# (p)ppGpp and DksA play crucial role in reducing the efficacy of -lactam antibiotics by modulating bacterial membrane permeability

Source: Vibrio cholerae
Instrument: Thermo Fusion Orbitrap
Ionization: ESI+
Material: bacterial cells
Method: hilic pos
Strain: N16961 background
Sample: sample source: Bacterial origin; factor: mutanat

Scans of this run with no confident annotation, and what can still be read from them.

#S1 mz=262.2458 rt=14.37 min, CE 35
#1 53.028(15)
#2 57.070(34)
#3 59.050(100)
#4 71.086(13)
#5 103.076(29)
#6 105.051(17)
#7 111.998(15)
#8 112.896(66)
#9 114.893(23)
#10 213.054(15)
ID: Likely formula C15H32O3 ([M+H]+, ion C15H33O3+). Likely class: Organooxygen compounds. What was isolated is the M+1 isotope of that ion. Confidence 0.90.

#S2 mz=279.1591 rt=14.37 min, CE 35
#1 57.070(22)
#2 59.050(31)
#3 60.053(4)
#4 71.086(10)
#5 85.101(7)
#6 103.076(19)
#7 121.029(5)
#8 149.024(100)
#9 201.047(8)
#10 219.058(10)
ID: Tentative formulas, best first: C16H23O4+ (score 0.88, explains 72%). The first would be C16H22O4 as [M+H]+. If C16H23O4+: assigned ions: 149.024 C8H5O3+, 121.029 C7H5O2+, 103.076 C5H11O2+, 85.101 C6H13+, 71.086 C5H11+, 59.050 C3H7O+, 57.070 C4H9+. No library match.

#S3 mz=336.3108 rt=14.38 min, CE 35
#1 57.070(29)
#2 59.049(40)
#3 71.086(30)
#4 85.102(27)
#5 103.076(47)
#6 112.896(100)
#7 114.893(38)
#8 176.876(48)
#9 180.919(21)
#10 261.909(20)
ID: Ion formula probably C18H42NO4+. Some main peaks are unassigned, so the spectrum may be mixed.

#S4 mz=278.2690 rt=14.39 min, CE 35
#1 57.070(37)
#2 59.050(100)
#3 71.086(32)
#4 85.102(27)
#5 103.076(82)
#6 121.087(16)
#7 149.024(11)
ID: Tentatively 1-[2-(2-methoxyethoxy)ethoxy]decane, CCCCCCCCCCOCCOCCOC or a related isomer (C15H32O3, [M+NH4]+). Likely class: Organooxygen compounds. Confidence 0.52.
Ranked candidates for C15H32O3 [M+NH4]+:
1-[2-(2-methoxyethoxy)ethoxy]decane, CCCCCCCCCCOCCOCCOC (0.52)
2-(1-decoxypropan-2-yloxy)ethanol, CCCCCCCCCCOCC(C)OCCO (0.04)
none of these (0.44)
Fragment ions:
57.070 C4H9+
59.050 C3H7O+
71.086 C5H11+
85.102 C6H13+
103.076 C5H11O2+
121.087 C5H13O3+

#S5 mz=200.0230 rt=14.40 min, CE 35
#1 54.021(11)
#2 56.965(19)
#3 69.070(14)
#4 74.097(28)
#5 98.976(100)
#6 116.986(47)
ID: Likely inorganic or metal-containing ion. Confidence 0.80.

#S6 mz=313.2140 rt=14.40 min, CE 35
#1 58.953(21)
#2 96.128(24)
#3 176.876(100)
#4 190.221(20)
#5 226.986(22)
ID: Composition C16H34KO3+; not identified further. Another ion of the same compound would help confirm this. Some main peaks are unassigned, so the spectrum may be mixed.

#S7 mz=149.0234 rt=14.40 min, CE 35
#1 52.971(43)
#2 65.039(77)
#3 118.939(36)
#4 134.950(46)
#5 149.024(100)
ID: Composition C8H5O3+; not identified further. Possibly formed in the source.

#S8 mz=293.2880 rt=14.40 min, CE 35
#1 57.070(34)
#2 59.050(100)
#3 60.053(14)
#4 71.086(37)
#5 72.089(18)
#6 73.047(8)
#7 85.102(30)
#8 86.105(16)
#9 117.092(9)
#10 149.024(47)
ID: Likely formula C16H34O3 ([M+NH4]+, ion C16H38NO3+). What was isolated is the M+1 isotope of that ion. Confidence 0.89.

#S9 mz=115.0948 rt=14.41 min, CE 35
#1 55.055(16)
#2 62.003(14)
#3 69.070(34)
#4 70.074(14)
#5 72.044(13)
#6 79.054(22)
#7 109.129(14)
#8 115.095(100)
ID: Tentatively Caprolactam, OC1=NCCCCC1 (C6H11NO, [M+H]+). What was isolated is the M+1 isotope of that ion. Confidence 0.68. The spectrum may be mixed.

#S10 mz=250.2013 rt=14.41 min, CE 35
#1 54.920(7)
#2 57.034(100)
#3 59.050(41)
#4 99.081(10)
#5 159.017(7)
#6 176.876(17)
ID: Ion formula probably C12H28NO4+. Confidence 0.67.
Ranked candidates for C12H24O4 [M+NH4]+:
C=CCOCC(C)OCC(C)OCC(C)O (0.31)
2-[2-(2-prop-2-enoxypropoxy)propoxy]propan-1-ol, C=CCOC(C)COC(C)COC(C)CO (0.05)
none of these (0.64)
Fragment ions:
57.034 C3H5O+
59.050 C3H7O+
99.081 C6H11O+

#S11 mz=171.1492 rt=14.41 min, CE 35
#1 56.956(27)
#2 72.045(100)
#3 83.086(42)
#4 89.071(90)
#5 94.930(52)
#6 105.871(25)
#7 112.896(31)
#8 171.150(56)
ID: Tentatively 3-Cyclohexyl-1,1-dimethylurea, CN(C)C(=O)NC1CCCCC1 (C9H18N2O, [M+H]+). Confidence 0.59.
Ranked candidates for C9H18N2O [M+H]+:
3-Cyclohexyl-1,1-dimethylurea, CN(C)C(=O)NC1CCCCC1 (0.59)
N,N,4,4,6-pentamethyl-5,6-dihydro-1,3-oxazin-2-amine, CC1CC(C)(C)N=C(N(C)C)O1 (0.05)
none of these (0.36)
Fragment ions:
72.045 C3H6NO+ (loss of C6H13N)
83.086 C6H11+ (loss of C3H8N2O)
89.071 C3H9N2O+ (loss of C6H10)
171.150 C9H19N2O+ precursor

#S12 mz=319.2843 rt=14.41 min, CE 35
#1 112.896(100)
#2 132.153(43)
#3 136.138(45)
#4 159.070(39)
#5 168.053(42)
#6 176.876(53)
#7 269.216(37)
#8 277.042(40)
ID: Ion formula probably C18H39O4+. Another ion of the same compound would help confirm this. Some main peaks are unassigned, so the spectrum may be mixed.

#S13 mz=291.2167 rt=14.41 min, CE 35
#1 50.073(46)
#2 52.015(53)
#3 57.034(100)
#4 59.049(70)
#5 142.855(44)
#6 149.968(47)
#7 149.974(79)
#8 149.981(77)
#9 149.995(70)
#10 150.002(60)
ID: Ion formula probably C15H31O5+. A better scan would help confirm this. Some main peaks are unassigned, so the spectrum may be mixed.

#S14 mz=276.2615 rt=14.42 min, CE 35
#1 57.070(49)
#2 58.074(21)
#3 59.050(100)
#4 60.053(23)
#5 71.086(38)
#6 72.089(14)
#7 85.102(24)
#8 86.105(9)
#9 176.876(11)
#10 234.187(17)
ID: Likely formula C16H34O3 ([M+H]+, ion C16H35O3+). What was isolated is the M+1 isotope of that ion. Confidence 0.92.

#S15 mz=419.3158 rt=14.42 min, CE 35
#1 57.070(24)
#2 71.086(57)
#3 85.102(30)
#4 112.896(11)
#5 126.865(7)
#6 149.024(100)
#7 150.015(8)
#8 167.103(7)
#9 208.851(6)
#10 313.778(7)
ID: Tentative formulas, best first: C26H43O4+ (score 0.81, explains 63%). The first would be C26H42O4 as [M+H]+. If C26H43O4+: fragment formulas: 149.024 C8H5O3+, 85.102 C6H13+, 71.086 C5H11+, 57.070 C4H9+. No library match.

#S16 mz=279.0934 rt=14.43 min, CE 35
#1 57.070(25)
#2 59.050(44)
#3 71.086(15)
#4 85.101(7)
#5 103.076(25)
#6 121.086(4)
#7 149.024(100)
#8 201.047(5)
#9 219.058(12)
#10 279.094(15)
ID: Ion formula probably C18H16OP+. Some main peaks are unassigned, so the spectrum may be mixed. The spectrum may be mixed.

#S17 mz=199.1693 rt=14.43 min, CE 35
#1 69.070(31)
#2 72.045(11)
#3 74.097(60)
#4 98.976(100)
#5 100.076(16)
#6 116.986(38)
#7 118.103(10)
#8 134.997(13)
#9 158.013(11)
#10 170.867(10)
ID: Ion formula probably C12H23O2+. Some main peaks are unassigned, so the spectrum may be mixed. The spectrum may be mixed.

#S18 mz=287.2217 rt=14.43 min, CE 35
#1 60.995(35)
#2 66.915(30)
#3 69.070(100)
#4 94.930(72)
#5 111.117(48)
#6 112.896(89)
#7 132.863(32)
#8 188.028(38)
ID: [M+H]+ of C16H30O4, probably 2,2,4-Trimethyl-1,3-pentadienol diisobutyrate, CC(C)C(=O)OCC(C)(C)C(OC(=O)C(C)C)C(C)C. Some main peaks are unassigned, so the spectrum may be mixed.

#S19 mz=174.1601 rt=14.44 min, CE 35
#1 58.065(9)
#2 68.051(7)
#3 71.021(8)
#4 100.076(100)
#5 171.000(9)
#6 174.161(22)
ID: Likely formula C8H19N3O ([M+H]+, ion C8H20N3O+). Likely class: Carboxylic acids and derivatives. Confidence 0.78.
Ranked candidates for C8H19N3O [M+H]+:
N-[3-(3-aminopropylamino)propyl]acetamide, CC(=O)NCCCNCCCN (0.44)
4-(3-aminopropylamino)-N-methylbutanamide, CNC(=O)CCCNCCCN (0.05)
N-[2-[2-aminoethyl(methyl)amino]ethyl]-N-methylacetamide, CC(=O)N(C)CCN(C)CCN (0.03)
none of these (0.48)
Fragment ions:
58.065 C3H8N+
68.051 C4H6N+
100.076 C5H10NO+ (loss of C3H10N2)
174.161 C8H20N3O+ precursor

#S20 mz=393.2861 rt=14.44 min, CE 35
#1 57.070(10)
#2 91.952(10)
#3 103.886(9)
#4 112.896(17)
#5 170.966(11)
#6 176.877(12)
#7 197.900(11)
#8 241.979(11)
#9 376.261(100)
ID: Tentatively CC(C)(C)C(=O)Nc1cc(NC(=O)C(C)(C)C)cc(NC(=O)C(C)(C)C)c1 (C21H33N3O3, [M+NH4]+). Likely class: Benzene and substituted derivatives. A better scan would help confirm this. Confidence 0.56.
Ranked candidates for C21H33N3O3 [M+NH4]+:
CC(C)(C)C(=O)Nc1cc(NC(=O)C(C)(C)C)cc(NC(=O)C(C)(C)C)c1 (0.56)
none of these (0.44)
Fragment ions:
57.070 C4H9+
376.261 C21H34N3O3+ (loss of NH3)

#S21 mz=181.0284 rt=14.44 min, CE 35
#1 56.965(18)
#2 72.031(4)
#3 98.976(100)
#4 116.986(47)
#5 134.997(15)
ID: Likely inorganic or metal-containing ion. Confidence 0.80.

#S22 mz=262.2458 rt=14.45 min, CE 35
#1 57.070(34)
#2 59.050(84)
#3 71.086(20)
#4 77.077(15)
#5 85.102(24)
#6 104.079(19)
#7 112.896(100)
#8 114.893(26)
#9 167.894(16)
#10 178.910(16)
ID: Composition C15H33O3+; not identified further. What was isolated is the M+1 isotope of that ion.

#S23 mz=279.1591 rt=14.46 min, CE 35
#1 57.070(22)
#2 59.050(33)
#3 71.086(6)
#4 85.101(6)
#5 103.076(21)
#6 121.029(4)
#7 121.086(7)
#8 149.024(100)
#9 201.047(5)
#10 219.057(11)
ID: Likely formula C16H22O4 ([M+H]+, ion C16H23O4+). Likely class: Benzene and substituted derivatives. Confidence 0.78. The spectrum may be mixed.
Ranked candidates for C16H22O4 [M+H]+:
Dibutyl phthalate, CCCCOC(=O)c1ccccc1C(=O)OCCCC (0.30)
Octyl hydrogen phthalate, CCCCCCCCOC(=O)c1ccccc1C(=O)O (0.07)
Diisobutyl phthalate, CC(C)COC(=O)c1ccccc1C(=O)OCC(C)C (0.07)
none of these (0.56)
Fragment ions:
57.070 C4H9+
59.050 C3H7O+
71.086 C5H11+
85.101 C6H13+
103.076 C5H11O2+
121.086 C5H13O3+
149.024 C8H5O3+

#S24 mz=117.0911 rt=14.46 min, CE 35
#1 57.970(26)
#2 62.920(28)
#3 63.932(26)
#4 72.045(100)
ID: Likely formula C6H12O2 ([M+H]+, ion C6H13O2+). Some main peaks are unassigned, so the spectrum may be mixed.

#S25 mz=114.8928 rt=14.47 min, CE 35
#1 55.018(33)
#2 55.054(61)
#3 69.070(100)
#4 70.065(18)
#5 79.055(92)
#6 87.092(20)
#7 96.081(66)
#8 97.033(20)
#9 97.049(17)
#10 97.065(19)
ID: Formula: undetermined. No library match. The spectrum may be mixed.

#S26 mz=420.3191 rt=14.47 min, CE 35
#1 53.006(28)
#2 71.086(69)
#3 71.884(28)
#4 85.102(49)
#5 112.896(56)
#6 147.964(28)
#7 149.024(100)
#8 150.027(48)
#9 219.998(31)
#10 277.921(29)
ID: Ion formula probably C26H43O4+. What was isolated is the M+1 isotope of that ion.

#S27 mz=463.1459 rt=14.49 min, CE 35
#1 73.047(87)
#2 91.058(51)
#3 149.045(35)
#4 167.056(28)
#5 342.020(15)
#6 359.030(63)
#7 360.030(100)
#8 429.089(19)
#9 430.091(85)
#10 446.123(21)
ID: Likely siloxane background ion. Confidence 0.95.

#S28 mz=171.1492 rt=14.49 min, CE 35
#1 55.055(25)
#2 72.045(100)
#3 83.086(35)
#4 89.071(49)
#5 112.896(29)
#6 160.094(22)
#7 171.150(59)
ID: Tentatively 3-Cyclohexyl-1,1-dimethylurea, CN(C)C(=O)NC1CCCCC1 (C9H18N2O, [M+H]+). Confidence 0.60.
Ranked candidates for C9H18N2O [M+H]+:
3-Cyclohexyl-1,1-dimethylurea, CN(C)C(=O)NC1CCCCC1 (0.60)
N,N,4,4,6-pentamethyl-5,6-dihydro-1,3-oxazin-2-amine, CC1CC(C)(C)N=C(N(C)C)O1 (0.05)
none of these (0.35)
Fragment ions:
55.055 C4H7+
72.045 C3H6NO+ (loss of C6H13N)
83.086 C6H11+ (loss of C3H8N2O)
89.071 C3H9N2O+ (loss of C6H10)
171.150 C9H19N2O+ precursor

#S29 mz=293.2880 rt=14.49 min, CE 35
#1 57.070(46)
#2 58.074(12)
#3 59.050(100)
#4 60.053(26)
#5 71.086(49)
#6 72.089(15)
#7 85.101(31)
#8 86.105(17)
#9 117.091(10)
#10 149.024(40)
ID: Likely formula C16H34O3 ([M+NH4]+, ion C16H38NO3+). What was isolated is the M+1 isotope of that ion. Confidence 0.89.

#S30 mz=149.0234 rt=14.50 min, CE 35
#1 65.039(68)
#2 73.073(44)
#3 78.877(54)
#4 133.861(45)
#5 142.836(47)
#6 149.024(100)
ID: Composition C8H5O3+; not identified further. Possibly formed in the source. Some main peaks are unassigned, so the spectrum may be mixed.

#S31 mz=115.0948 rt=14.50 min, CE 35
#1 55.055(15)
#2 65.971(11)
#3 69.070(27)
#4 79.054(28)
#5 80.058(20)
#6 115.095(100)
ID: Composition C6H12NO+; not identified further. What was isolated is the M+1 isotope of that ion. Confidence 0.98. The spectrum may be mixed.

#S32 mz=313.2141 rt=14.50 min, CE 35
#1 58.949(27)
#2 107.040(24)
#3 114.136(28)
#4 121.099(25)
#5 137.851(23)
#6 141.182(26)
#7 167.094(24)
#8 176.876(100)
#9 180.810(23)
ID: Composition C16H34KO3+; not identified further. Another ion of the same compound would help confirm this. Some main peaks are unassigned, so the spectrum may be mixed.

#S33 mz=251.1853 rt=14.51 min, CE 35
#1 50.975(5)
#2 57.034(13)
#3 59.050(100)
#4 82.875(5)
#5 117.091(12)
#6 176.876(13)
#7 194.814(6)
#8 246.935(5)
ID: Tentatively Tetrapropylene glycol, CC(O)COC(C)COC(C)COC(C)CO (C12H26O5, [M+H]+). Likely class: Organooxygen compounds. Confidence 0.53.
Ranked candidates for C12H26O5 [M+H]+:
Tetrapropylene glycol, CC(O)COC(C)COC(C)COC(C)CO (0.53)
CC(O)COC(C)COCC(C)OCC(C)O (0.06)
1-[2-[2-(2-hydroxypropoxy)propoxy]propoxy]propan-2-ol, CC(O)COCC(C)OCC(C)OCC(C)O (0.05)
CC(O)COCC(C)OC(C)COCC(C)O (0.05)
3-[3-[3-(3-hydroxypropoxy)propoxy]propoxy]propan-1-ol, OCCCOCCCOCCCOCCCO (0.05)
none of these (0.26)
Fragment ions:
57.034 C3H5O+
59.050 C3H7O+
117.091 C6H13O2+

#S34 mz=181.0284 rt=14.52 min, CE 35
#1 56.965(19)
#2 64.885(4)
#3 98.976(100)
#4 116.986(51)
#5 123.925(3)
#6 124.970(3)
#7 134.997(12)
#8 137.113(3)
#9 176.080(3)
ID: Likely inorganic or metal-containing ion. Confidence 0.80.
